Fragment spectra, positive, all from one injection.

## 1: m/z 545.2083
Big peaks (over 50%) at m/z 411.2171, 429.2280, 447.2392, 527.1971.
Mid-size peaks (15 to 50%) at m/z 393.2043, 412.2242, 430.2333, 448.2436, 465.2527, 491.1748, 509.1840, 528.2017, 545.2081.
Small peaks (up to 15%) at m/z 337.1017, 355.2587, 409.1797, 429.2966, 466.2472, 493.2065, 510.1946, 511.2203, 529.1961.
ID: Mass differences fit 2 H2O to 509.1840, 3 H2O to 491.1748. Formula: undetermined. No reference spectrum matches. Eluted at 4.8 min.

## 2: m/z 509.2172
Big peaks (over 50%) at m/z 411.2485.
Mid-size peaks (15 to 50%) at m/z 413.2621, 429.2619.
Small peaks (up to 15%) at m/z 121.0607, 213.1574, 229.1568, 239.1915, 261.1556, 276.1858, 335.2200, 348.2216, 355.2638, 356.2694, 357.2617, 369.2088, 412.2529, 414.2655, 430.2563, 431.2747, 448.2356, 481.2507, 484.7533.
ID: Best ion formula, uncertain: C24H38NaO8S+. Eluted at 4.8 min.
Fragment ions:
121.0607: C6H10NaO+
229.1568: C16H21O+
411.2485: C24H36NaO4+
413.2621: C24H38NaO4+
Ranked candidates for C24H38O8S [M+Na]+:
0.35 CC(CCC(=O)O)C1CCC2C3C(OS(=O)(=O)O)CC4CC(=O)CCC4(C)C3CC(O)C12C
0.65 other

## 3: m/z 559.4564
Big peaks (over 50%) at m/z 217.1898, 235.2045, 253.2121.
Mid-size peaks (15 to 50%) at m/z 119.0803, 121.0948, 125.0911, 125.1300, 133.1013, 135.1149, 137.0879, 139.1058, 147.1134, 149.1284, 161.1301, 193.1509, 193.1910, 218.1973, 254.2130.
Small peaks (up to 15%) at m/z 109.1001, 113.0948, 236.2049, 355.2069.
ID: By mass alone: 161.1301 C12H17+, 135.1149 C10H15+, 125.1300 C9H17+, 121.0948 C4H13N2O2+, 109.1001 C8H13+. Formula: undetermined. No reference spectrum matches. Eluted at 7.0 min.

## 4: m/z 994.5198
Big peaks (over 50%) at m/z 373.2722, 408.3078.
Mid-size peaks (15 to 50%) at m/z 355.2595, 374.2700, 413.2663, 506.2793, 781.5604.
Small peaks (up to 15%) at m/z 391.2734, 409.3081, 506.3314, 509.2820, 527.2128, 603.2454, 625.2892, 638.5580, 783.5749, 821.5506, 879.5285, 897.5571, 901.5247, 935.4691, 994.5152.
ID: Best ion formula, uncertain: C47H80NO21+. Eluted at 4.8 min.
Fragment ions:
355.2595: C24H35O2+
408.3078: C24H42NO4+
409.3081: C28H41O2+
506.2793: C38H36N+
509.2820: C31H41O6+
935.4691: C45H75O20+
994.5152: C47H80NO21+ precursor

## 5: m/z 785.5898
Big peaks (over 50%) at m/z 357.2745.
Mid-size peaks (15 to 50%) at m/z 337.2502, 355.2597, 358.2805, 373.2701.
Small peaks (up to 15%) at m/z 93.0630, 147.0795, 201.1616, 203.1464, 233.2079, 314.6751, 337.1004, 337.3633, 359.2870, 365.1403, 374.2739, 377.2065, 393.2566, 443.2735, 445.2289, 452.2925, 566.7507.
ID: Best ion formula, uncertain: C48H81O8+. Eluted at 6.4 min.
Fragment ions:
147.0795: C10H11O+
201.1616: C15H21+
233.2079: C13H29O3+
337.2502: C24H33O+
355.2597: C24H35O2+
357.2745: C24H37O2+
373.2701: C24H37O3+
377.2065: C25H29O3+
393.2566: C23H37O5+
443.2735: C27H39O5+

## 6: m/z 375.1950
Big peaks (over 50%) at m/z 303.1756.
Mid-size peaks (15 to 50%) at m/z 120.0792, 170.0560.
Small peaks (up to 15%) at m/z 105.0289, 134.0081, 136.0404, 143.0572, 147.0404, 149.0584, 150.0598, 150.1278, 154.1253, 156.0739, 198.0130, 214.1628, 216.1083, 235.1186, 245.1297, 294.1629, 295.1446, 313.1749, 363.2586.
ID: By mass alone: 120.0792 C8H10N+. Formula: undetermined. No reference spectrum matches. Eluted at 3.8 min.

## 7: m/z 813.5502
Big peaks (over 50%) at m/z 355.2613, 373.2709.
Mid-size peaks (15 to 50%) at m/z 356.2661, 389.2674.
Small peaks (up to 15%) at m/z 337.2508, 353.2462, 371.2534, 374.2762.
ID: Best ion formula, uncertain: C48H77O10+. Another ion of the same compound would help confirm this. Eluted at 5.5 min.
Fragment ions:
337.2508: C24H33O+
355.2613: C24H35O2+
371.2534: C24H35O3+
373.2709: C24H37O3+

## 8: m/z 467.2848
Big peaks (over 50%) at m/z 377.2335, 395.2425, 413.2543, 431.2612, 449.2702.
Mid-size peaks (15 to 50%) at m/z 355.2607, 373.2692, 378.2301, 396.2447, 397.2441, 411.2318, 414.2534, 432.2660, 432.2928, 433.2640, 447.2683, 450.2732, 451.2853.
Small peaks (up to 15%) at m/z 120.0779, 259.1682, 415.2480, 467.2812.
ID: Mass differences fit H2O to 449.2702, 2 H2O to 431.2612. Formula: undetermined. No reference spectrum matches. Eluted at 5.0 min.

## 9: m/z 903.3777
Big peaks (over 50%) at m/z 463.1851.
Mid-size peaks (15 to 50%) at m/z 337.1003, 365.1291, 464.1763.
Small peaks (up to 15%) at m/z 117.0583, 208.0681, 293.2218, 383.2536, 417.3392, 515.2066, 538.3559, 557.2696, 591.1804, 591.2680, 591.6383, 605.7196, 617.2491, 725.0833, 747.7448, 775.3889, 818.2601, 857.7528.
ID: Best ion formula, uncertain: C50H48N12NaO4+. Eluted at 4.4 min.

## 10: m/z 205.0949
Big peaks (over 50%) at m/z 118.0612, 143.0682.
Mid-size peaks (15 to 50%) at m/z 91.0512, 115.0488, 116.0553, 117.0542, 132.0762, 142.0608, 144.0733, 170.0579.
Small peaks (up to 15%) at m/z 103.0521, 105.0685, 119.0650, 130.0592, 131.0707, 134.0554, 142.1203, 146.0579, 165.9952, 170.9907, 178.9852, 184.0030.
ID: By mass alone: 115.0488 C4H7N2O2+, 105.0685 C8H9+. Formula: undetermined. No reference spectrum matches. Eluted at 2.5 min.

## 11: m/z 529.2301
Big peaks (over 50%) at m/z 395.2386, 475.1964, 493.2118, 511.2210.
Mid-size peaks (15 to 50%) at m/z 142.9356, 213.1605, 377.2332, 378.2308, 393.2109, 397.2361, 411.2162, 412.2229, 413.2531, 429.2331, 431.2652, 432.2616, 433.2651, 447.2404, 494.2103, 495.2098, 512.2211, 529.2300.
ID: Mass differences fit 3 H2O to 475.1964. Formula: undetermined. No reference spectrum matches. Eluted at 4.8 min.

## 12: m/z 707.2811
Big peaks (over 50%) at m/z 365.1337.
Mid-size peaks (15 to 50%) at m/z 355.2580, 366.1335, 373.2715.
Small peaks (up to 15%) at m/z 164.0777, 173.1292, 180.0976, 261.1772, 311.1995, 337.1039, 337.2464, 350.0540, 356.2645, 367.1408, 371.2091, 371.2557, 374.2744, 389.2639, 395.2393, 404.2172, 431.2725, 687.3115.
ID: [2M+Na]+ of C20H22O5; a weak lead is Di(propylene glycol) dibenzoate, CC(COCC(C)OC(=O)c1ccccc1)OC(=O)c1ccccc1 or something close to it. Another ion of the same compound would help confirm this. Eluted at 4.9 min.
Fragment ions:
337.1039: C20H17O5+
337.2464: C22H34NaO+
373.2715: C24H37O3+

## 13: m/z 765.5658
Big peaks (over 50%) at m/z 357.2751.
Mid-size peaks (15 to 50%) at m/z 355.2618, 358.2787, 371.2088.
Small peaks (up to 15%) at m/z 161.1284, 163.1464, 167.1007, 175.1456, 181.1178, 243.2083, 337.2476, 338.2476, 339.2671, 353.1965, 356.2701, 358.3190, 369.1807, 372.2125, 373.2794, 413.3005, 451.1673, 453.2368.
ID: Ion C48H77O7+, likely [M+H]+ of C48H76O7; structure open. Class: Steroids and steroid derivatives. Eluted at 5.9 min.
Fragment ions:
337.2476: C24H33O+
357.2751: C24H37O2+
413.3005: C27H41O3+
Ranked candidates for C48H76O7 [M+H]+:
0.32 CC(CCC(=O)OC1CCC2(C)C(C1)CC(O)C1C2CCC2(C)C(C(C)CCC(=O)O)CCC12)C1CCC2C3C(=O)CC4CC(O)CCC4(C)C3CCC12C
0.68 other

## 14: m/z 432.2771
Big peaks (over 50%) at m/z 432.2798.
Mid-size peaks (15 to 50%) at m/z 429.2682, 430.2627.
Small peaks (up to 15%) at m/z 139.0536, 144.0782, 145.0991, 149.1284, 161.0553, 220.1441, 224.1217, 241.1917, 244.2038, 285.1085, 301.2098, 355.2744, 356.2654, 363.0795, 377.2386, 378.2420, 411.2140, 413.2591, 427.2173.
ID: Mass differences fit 3 H2O to 378.2420. By mass alone: 145.0991 C11H13+. Formula: undetermined. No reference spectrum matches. Eluted at 5.4 min.

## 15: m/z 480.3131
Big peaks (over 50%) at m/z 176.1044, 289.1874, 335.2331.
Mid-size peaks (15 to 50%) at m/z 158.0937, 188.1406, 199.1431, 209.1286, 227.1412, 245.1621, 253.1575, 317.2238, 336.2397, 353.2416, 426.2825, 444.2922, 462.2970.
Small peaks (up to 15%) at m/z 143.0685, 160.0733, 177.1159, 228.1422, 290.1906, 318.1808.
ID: Best ion formula, uncertain: C27H46NO4S+. Class: Steroids and steroid derivatives. Eluted at 5.3 min.
Fragment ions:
143.0685: C7H11O3+
158.0937: C11H12N+
160.0733: C10H10NO+
176.1044: C11H14NO+
188.1406: C13H18N+
227.1412: C16H19O+
317.2238: C24H29+
335.2331: C24H31O+
336.2397: C24H32O+•
353.2416: C24H33O2+
462.2970: C27H44NO3S+

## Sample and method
Sample origin: Mus musculus
Instrument: maXis
Material: feces
Strain: C57BL/6NHsd
Study: Letrozole Treated Mice Fecal Metabolome
Repository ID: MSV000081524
